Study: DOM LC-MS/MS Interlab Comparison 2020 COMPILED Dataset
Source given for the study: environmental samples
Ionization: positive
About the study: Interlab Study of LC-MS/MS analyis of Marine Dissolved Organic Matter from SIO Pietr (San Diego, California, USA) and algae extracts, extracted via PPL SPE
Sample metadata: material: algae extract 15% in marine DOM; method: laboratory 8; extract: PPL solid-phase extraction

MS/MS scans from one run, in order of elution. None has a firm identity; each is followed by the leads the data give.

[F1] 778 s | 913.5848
- Vs 50-100%: 913.5867 [C47H86NaO15+ (precursor)]
- S 15-50%: 659.3618 [C31H56NaO13+], 717.4481
- M 4-15%: 153.8697, 274.0714, 298.7111, 301.7073, 405.1364 [C15H26NaO11+], 495.2894, 547.2976 [C23H47O14+], 594.3179, 657.3452 [C31H54NaO13+], 712.4961, 717.5130 [C37H74NaO11+], 748.9892, 751.5344 [C41H76NaO10+]
Annotation: Ion formula probably C47H86NaO15+. Estimated probability 0.55.

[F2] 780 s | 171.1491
- Vs 50-100%: 171.1492 [C9H19N2O+ (precursor)]
- S 15-50%: 72.0451 [C3H6NO+ (C6H13N lost)], 89.0715 [C3H9N2O+ (C6H10 lost)]
- M 4-15%: 83.0861 [C6H11+ (C3H8N2O lost)]
- W 0-4%: 100.1125 [C6H14N+ (C3H5NO lost)]
Annotation: Likely formula C9H18N2O ([M+H]+, ion C9H19N2O+). Estimated probability 0.90.
Candidates for C9H18N2O [M+H]+, with the chance of each: 3-Cyclohexyl-1,1-dimethylurea, CN(C)C(=O)NC1CCCCC1 0.28; not listed 0.72

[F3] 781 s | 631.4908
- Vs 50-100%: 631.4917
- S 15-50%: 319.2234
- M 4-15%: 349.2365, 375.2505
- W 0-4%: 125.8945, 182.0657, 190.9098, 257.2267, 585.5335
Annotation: Ion formula probably C37H68NaO6+.

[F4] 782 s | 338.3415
- Vs 50-100%: 338.3415 [C22H44NO+ (precursor)]
- S 15-50%: 69.0706 [C5H9+], 83.0861 [C6H11+], 97.1016 [C7H13+], 303.3044 [C22H39+ (H2O + NH3 lost)], 321.3152 [C22H41O+ (NH3 lost)]
- M 4-15%: 57.0706 [C4H9+], 67.0549 [C5H7+], 71.0862 [C5H11+], 81.0705 [C6H9+], 85.1017 [C6H13+], 95.0860 [C7H11+], 100.0762 [C5H10NO+], 107.0859 [C8H11+], 109.1015 [C8H13+], 111.1171 [C8H15+], 114.0916 [C6H12NO+], 121.1014 [C9H13+], 128.1071 [C7H14NO+], 135.1168 [C10H15+], 149.1326 [C11H17+], 256.2636 [C16H34NO+ (C6H10 lost)]
Annotation: A weak lead: FA 22:1 amide, C22H43NO, [M+H]+. Estimated probability 0.58.

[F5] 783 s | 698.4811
- Vs 50-100%: 522.4495 [C30H61NNaO4+], 698.4811 [C36H69NNaO10+ (precursor)]
- W 0-4%: 317.6748, 422.9753
Annotation: Likely formula C36H69NO10 ([M+Na]+, ion C36H69NNaO10+). Another ion of the same compound would help confirm this. Estimated probability 0.90.

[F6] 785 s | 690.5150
- Vs 50-100%: 482.4566 [C30H60NO3+]
- S 15-50%: 266.2842 [C18H36N+], 284.2944 [C18H38NO+], 500.4673 [C30H62NO4+]
- M 4-15%: 60.0451 [C2H6NO+], 81.0704 [C6H9+], 83.0861 [C6H11+], 95.0859 [C7H11+], 216.1957 [C12H26NO2+], 464.4446
Annotation: Likely the lipid HexCer 31:1;O4 (C37H71NO10, [M+H]+). Estimated probability 0.80.

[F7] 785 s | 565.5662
- Vs 50-100%: 282.2789 [C18H36NO+], 310.3101 [C20H40NO+]
- S 15-50%: 221.0261, 281.2949 [C18H37N2+], 299.3057 [C18H39N2O+], 309.3260, 327.3369 [C20H43N2O+], 565.5654 [C36H73N2O2+ (precursor)]
- M 4-15%: 221.0087, 221.0155
Annotation: [M+H]+ of C36H72N2O2; probably N-[2-(hexadecanoylamino)ethyl]octadecanamide, CCCCCCCCCCCCCCCCCC(=O)NCCNC(=O)CCCCCCCCCCCCCCC or a near isomer. Likely class: Fatty Acyls. Estimated probability 0.73.
Candidates for C36H72N2O2 [M+H]+, with the chance of each: N-[2-(hexadecanoylamino)ethyl]octadecanamide, CCCCCCCCCCCCCCCCCC(=O)NCCNC(=O)CCCCCCCCCCCCCCC 0.73; not listed 0.27

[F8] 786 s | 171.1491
- Vs 50-100%: 171.1491 [C9H19N2O+ (precursor)]
- S 15-50%: 72.0450 [C3H6NO+ (C6H13N lost)], 89.0714 [C3H9N2O+ (C6H10 lost)]
- M 4-15%: 83.0861 [C6H11+ (C3H8N2O lost)], 100.1125 [C6H14N+ (C3H5NO lost)]
Annotation: Likely formula C9H18N2O ([M+H]+, ion C9H19N2O+). Estimated probability 0.90.
Candidates for C9H18N2O [M+H]+, with the chance of each: 3-Cyclohexyl-1,1-dimethylurea, CN(C)C(=O)NC1CCCCC1 0.28; not listed 0.72

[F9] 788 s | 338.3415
- Vs 50-100%: 338.3414 [C22H44NO+ (precursor)]
- S 15-50%: 69.0706 [C5H9+], 83.0861 [C6H11+], 97.1016 [C7H13+], 303.3042, 321.3150 [C22H41O+ (NH3 lost)]
- M 4-15%: 55.0550 [C4H7+], 57.0706 [C4H9+], 71.0862 [C5H11+], 81.0705 [C6H9+], 85.1017 [C6H13+], 95.0860 [C7H11+], 97.0653 [C6H9O+], 100.0761 [C5H10NO+], 109.1015 [C8H13+], 111.0807 [C7H11O+], 111.1171 [C8H15+], 114.0916 [C6H12NO+], 121.1013 [C9H13+], 135.1169 [C10H15+], 149.1325 [C11H17+], 256.2634 [C16H34NO+ (C6H10 lost)]
Annotation: Likely formula C22H43NO ([M+H]+, ion C22H44NO+). Likely class: Fatty Acyls. Estimated probability 0.95.

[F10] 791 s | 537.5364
- Vs 50-100%: 282.2789 [C18H36NO+]
- S 15-50%: 281.2948 [C18H37N2+], 299.3055 [C18H39N2O+], 537.5344 [C34H69N2O2+ (precursor)]
- M 4-15%: 221.0128, 221.0266
Annotation: [M+H]+ of C34H68N2O2; probably N-[2-(hexadecanoylamino)ethyl]hexadecanamide, CCCCCCCCCCCCCCCC(=O)NCCNC(=O)CCCCCCCCCCCCCCC or a near isomer. Likely class: Fatty Acyls. Estimated probability 0.72.
Candidates for C34H68N2O2 [M+H]+, with the chance of each: N-[2-(hexadecanoylamino)ethyl]hexadecanamide, CCCCCCCCCCCCCCCC(=O)NCCNC(=O)CCCCCCCCCCCCCCC 0.72; 2-hexyl-N-[2-(2-hexyldecanoylamino)ethyl]decanamide, CCCCCCCCC(CCCCCC)C(=O)NCCNC(=O)C(CCCCCC)CCCCCCCC 0.04; not listed 0.24

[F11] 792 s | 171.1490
- Vs 50-100%: 171.1492 [C9H19N2O+ (precursor)]
- S 15-50%: 72.0451 [C3H6NO+ (C6H13N lost)], 89.0715 [C3H9N2O+ (C6H10 lost)]
- M 4-15%: 83.0861 [C6H11+ (C3H8N2O lost)], 100.1125 [C6H14N+ (C3H5NO lost)]
Annotation: Likely formula C9H18N2O ([M+H]+, ion C9H19N2O+). Estimated probability 0.90.
Candidates for C9H18N2O [M+H]+, with the chance of each: 3-Cyclohexyl-1,1-dimethylurea, CN(C)C(=O)NC1CCCCC1 0.28; not listed 0.72

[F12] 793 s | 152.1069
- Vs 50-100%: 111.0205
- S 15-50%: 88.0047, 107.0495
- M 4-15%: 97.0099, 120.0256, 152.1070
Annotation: Ion formula probably C9H14NO+. Some main peaks are unassigned, so the spectrum may be mixed.

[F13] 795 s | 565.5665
- Vs 50-100%: 282.2791 [C18H36NO+], 310.3102 [C20H40NO+]
- S 15-50%: 281.2951 [C18H37N2+], 299.3052, 309.3260, 327.3369 [C20H43N2O+], 565.5656 [C36H73N2O2+ (precursor)]
Annotation: [M+H]+ of C36H72N2O2; probably N-[2-(hexadecanoylamino)ethyl]octadecanamide, CCCCCCCCCCCCCCCCCC(=O)NCCNC(=O)CCCCCCCCCCCCCCC or a near isomer. Likely class: Fatty Acyls. Estimated probability 0.73.
Candidates for C36H72N2O2 [M+H]+, with the chance of each: N-[2-(hexadecanoylamino)ethyl]octadecanamide, CCCCCCCCCCCCCCCCCC(=O)NCCNC(=O)CCCCCCCCCCCCCCC 0.73; not listed 0.27

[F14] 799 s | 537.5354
- Vs 50-100%: 282.2790 [C18H36NO+]
- S 15-50%: 281.2951 [C18H37N2+], 299.3053, 537.5346 [C34H69N2O2+ (precursor)]
Annotation: [M+H]+ of C34H68N2O2; probably N-[2-(hexadecanoylamino)ethyl]hexadecanamide, CCCCCCCCCCCCCCCC(=O)NCCNC(=O)CCCCCCCCCCCCCCC or a near isomer. Likely class: Fatty Acyls. Estimated probability 0.72.
Candidates for C34H68N2O2 [M+H]+, with the chance of each: N-[2-(hexadecanoylamino)ethyl]hexadecanamide, CCCCCCCCCCCCCCCC(=O)NCCNC(=O)CCCCCCCCCCCCCCC 0.72; 2-hexyl-N-[2-(2-hexyldecanoylamino)ethyl]decanamide, CCCCCCCCC(CCCCCC)C(=O)NCCNC(=O)C(CCCCCC)CCCCCCCC 0.04; not listed 0.24

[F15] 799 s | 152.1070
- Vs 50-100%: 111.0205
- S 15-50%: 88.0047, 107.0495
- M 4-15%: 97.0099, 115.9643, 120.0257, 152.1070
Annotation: Ion formula probably C9H14NO+. Some main peaks are unassigned, so the spectrum may be mixed.
